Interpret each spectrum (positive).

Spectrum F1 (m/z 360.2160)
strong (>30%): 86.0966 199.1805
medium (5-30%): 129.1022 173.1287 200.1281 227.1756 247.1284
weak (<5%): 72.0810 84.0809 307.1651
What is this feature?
Small ions: 173.1287 C8H17N2O2+, 129.1022 C6H13N2O+, 86.0966 C5H12N+. Elutes at 1.2 min.

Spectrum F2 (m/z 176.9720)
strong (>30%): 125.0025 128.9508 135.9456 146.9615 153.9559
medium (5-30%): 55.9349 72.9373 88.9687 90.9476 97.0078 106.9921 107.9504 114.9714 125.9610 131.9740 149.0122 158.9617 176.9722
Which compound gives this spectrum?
Likely inorganic or metal-containing ion. Elutes at 1.2 min.

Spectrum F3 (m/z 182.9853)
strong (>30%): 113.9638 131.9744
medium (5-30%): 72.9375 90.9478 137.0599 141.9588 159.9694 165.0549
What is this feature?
Likely inorganic or metal-containing ion. Elutes at 1.1 min.

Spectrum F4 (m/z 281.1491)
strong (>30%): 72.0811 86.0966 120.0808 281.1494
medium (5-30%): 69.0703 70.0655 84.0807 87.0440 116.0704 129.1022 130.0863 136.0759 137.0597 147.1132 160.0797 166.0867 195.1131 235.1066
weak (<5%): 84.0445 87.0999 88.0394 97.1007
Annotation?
Likely Val-Tyr, CC(C)C(N)C(=O)NC(Cc1ccc(O)cc1)C(=O)O or a close isomer (C14H20N2O4, [M+H]+). Elutes at 1.1 min.
Fragment ions: 281.1494 C14H21N2O4+ precursor; 195.1131 C10H15N2O2+ (C4H6O2 lost); 166.0867 C9H12NO2+; 147.1132 C6H15N2O2+; 137.0597 C8H9O2+; 136.0759 C8H10NO+; 130.0863 C6H12NO2+; 129.1022 C6H13N2O+; 120.0808 C8H10N+; 116.0704 C5H10NO2+; 97.1007 C7H13+; 88.0394 C3H6NO2+; 87.0440 C4H7O2+; 86.0966 C5H12N+; 84.0807 C5H10N+; 84.0445 C4H6NO+; 72.0811 C4H10N+; 70.0655 C4H8N+; 69.0703 C5H9+
Possible structures for C14H20N2O4 [M+H]+ (probability): Val-Tyr, CC(C)C(N)C(=O)NC(Cc1ccc(O)cc1)C(=O)O 0.37; not listed 0.63

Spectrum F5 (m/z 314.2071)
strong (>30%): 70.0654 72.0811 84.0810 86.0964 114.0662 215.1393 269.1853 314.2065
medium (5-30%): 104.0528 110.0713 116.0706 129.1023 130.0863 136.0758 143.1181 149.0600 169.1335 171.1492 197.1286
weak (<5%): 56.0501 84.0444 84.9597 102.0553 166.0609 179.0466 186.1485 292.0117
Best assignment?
C15H28N3O4+; most likely C15H27N3O4 as [M+H]+. No structure assigned. Elutes at 1.1 min.
Fragment ions: 314.2065 C15H28N3O4+ precursor; 269.1853 C14H25N2O3+ (CH3NO lost); 215.1393 C10H19N2O3+ (C5H9NO lost); 197.1286 C10H17N2O2+; 186.1485 C10H20NO2+; 171.1492 C9H19N2O+; 169.1335 C9H17N2O+; 166.0609 C7H8N3O2+; 149.0600 C9H9O2+; 143.1181 C7H15N2O+; 136.0758 C8H10NO+; 130.0863 C6H12NO2+; 129.1023 C6H13N2O+; 114.0662 C4H8N3O+; 110.0713 C5H8N3+; 102.0553 C4H8NO2+; 86.0964 C5H12N+; 84.0810 C5H10N+; 84.0444 C4H6NO+; 72.0811 C4H10N+; 70.0654 C4H8N+; 56.0501 C3H6N+

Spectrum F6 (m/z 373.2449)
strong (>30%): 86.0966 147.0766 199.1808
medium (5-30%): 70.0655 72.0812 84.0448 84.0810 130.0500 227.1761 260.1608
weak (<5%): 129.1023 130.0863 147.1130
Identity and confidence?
Tentatively Ile-Ile-Gln, CCC(C)C(N)C(=O)NC(C(=O)NC(CCC(N)=O)C(=O)O)C(C)CC or a related isomer (C17H32N4O5, [M+H]+). Likely class: Polypeptides. Elutes at 1.1 min.
Fragment ions: 260.1608 C11H22N3O4+; 227.1761 C12H23N2O2+; 199.1808 C11H23N2O+; 147.1130 C6H15N2O2+; 147.0766 C5H11N2O3+; 130.0863 C6H12NO2+; 130.0500 C5H8NO3+; 129.1023 C6H13N2O+; 86.0966 C5H12N+; 84.0810 C5H10N+; 84.0448 C4H6NO+; 72.0812 C4H10N+; 70.0655 C4H8N+
Possible structures for C17H32N4O5 [M+H]+ (probability): Ile-Ile-Gln, CCC(C)C(N)C(=O)NC(C(=O)NC(CCC(N)=O)C(=O)O)C(C)CC 0.12; Ile-Leu-Gln, CCC(C)C(N)C(=O)NC(CC(C)C)C(=O)NC(CCC(N)=O)C(=O)O 0.04; Leu-Leu-Gln, CC(C)CC(N)C(=O)NC(CC(C)C)C(=O)NC(CCC(N)=O)C(=O)O 0.03; not listed 0.81

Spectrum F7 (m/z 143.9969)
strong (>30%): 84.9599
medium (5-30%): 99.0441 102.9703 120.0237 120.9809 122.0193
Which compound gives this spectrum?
Likely inorganic or metal-containing ion. Elutes at 1.2 min.

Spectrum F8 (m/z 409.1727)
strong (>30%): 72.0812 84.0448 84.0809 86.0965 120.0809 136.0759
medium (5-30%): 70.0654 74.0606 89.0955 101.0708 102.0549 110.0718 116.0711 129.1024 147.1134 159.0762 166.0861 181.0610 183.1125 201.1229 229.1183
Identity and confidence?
Tentatively Gln-Asp-Phe, NC(=O)CCC(N)C(=O)NC(CC(=O)O)C(=O)NC(Cc1ccccc1)C(=O)O or a related isomer (C18H24N4O7, [M+H]+). Likely class: Polypeptides. This scan alone may not settle the call. Elutes at 1.1 min.
Fragment ions: 229.1183 C10H17N2O4+; 201.1229 C9H17N2O3+; 183.1125 C9H15N2O2+; 181.0610 C8H9N2O3+; 166.0861 C9H12NO2+; 159.0762 C6H11N2O3+; 147.1134 C6H15N2O2+; 136.0759 C8H10NO+; 129.1024 C6H13N2O+; 120.0809 C8H10N+; 116.0711 C5H10NO2+; 110.0718 C5H8N3+; 102.0549 C4H8NO2+; 101.0708 C4H9N2O+; 89.0955 C5H13O+; 86.0965 C5H12N+; 84.0809 C5H10N+; 84.0448 C4H6NO+; 74.0606 C3H8NO+; 72.0812 C4H10N+; 70.0654 C4H8N+
Possible structures for C18H24N4O7 [M+H]+ (probability): Gln-Asp-Phe, NC(=O)CCC(N)C(=O)NC(CC(=O)O)C(=O)NC(Cc1ccccc1)C(=O)O 0.59; not listed 0.41

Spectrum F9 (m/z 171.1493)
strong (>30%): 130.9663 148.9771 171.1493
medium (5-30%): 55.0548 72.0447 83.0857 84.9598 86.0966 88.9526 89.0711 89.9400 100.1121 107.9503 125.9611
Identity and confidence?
Ion formula probably C9H19N2O+. Much of the strong signal is not assigned to this ion. Elutes at 1.2 min.

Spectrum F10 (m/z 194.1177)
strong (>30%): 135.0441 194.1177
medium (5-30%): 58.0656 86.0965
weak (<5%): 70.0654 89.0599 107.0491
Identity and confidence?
Tentatively (4-carboxyphenyl)methyl-trimethylazanium, C[N+](C)(C)Cc1ccc(C(=O)O)cc1 (C11H16NO2, [M]+). Elutes at 1.1 min.
Fragment ions: 194.1177 C11H16NO2+ precursor; 135.0441 C8H7O2+ (C3H9N lost); 107.0491 C7H7O+ (C4H9NO lost); 86.0965 C5H12N+; 70.0654 C4H8N+; 58.0656 C3H8N+
Possible structures for C11H16NO2 [M]+ (probability): (4-carboxyphenyl)methyl-trimethylazanium, C[N+](C)(C)Cc1ccc(C(=O)O)cc1 0.56; (3-carboxyphenyl)methyl-trimethylazanium, C[N+](C)(C)Cc1cccc(C(=O)O)c1 0.06; not listed 0.38

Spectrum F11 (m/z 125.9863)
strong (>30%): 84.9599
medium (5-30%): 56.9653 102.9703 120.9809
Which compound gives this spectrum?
Reads as calcium adduct ion (CaC3H4NO2+). Elutes at 1.2 min.

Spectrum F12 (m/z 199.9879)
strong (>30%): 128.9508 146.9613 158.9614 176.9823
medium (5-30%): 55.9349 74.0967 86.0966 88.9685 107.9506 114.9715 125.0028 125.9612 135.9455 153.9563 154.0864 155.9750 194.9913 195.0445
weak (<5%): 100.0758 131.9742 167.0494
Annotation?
Likely inorganic or metal-containing ion. Elutes at 1.2 min.

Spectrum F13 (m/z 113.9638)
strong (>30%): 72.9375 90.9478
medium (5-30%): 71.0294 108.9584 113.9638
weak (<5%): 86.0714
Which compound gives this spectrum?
Reads as iron adduct ion (FeC2H4NO+). Elutes at 1.1 min.

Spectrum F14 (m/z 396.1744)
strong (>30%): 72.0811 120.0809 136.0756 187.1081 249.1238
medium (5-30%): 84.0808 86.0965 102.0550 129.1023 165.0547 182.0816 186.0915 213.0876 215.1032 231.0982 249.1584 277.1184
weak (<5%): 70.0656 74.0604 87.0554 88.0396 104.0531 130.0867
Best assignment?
Tentatively Asp-Val-Tyr, CC(C)C(NC(=O)C(N)CC(=O)O)C(=O)NC(Cc1ccc(O)cc1)C(=O)O or a related isomer (C18H25N3O7, [M+H]+). Likely class: Polypeptides. Elutes at 1.1 min.
Fragment ions: 277.1184 C14H17N2O4+; 249.1238 C13H17N2O3+; 231.0982 C9H15N2O5+; 215.1032 C9H15N2O4+; 213.0876 C9H13N2O4+; 187.1081 C8H15N2O3+; 186.0915 C12H12NO+; 182.0816 C9H12NO3+; 165.0547 C9H9O3+; 136.0756 C8H10NO+; 130.0867 C6H12NO2+; 129.1023 C6H13N2O+; 120.0809 C8H10N+; 102.0550 C4H8NO2+; 88.0396 C3H6NO2+; 87.0554 C3H7N2O+; 86.0965 C5H12N+; 84.0808 C5H10N+; 74.0604 C3H8NO+; 72.0811 C4H10N+; 70.0656 C4H8N+
Possible structures for C18H25N3O7 [M+H]+ (probability): Asp-Val-Tyr, CC(C)C(NC(=O)C(N)CC(=O)O)C(=O)NC(Cc1ccc(O)cc1)C(=O)O 0.58; Val-Asp-Tyr, CC(C)C(N)C(=O)NC(CC(=O)O)C(=O)NC(Cc1ccc(O)cc1)C(=O)O 0.06; not listed 0.36

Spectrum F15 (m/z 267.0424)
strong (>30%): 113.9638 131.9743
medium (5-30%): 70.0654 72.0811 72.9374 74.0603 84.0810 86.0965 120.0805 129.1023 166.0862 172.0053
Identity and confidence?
Likely inorganic or metal-containing ion. This scan alone may not settle the call. Elutes at 1.2 min.

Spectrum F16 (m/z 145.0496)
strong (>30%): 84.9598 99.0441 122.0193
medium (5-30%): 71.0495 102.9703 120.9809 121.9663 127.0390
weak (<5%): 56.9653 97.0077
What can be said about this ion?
Ion formula probably C6H9O4+. Much of the strong signal is not assigned to this ion. Elutes at 1.1 min.
